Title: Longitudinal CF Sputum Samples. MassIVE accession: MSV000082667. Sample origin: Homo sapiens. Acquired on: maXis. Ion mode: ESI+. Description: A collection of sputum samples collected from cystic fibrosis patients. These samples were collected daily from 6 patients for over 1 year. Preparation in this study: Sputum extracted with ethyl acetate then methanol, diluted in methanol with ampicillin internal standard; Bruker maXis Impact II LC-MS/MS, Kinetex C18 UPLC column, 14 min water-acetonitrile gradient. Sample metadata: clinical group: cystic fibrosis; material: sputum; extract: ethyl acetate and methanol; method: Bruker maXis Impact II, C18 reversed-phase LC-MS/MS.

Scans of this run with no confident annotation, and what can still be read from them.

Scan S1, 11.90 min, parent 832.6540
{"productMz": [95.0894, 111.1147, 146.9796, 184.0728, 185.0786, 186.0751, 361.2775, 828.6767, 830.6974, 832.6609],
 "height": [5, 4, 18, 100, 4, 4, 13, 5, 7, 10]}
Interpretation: Likely the lipid PC O-42:5 (C50H92NO7P, [M+H-H2O]+).

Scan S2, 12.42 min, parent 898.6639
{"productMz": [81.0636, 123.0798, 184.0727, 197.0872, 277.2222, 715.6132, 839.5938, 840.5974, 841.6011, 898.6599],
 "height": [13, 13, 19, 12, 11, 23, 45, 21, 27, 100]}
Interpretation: Best ion formula, uncertain: C52H94NNaO7P+. Another ion of the same compound would help confirm this.

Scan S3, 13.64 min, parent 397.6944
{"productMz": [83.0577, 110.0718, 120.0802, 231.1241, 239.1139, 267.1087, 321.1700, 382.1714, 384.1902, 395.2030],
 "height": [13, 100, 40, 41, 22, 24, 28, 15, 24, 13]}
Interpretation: Small ions: 120.0802 C8H10N+. Possible markers: 120.0802 (phenylalanine immonium).
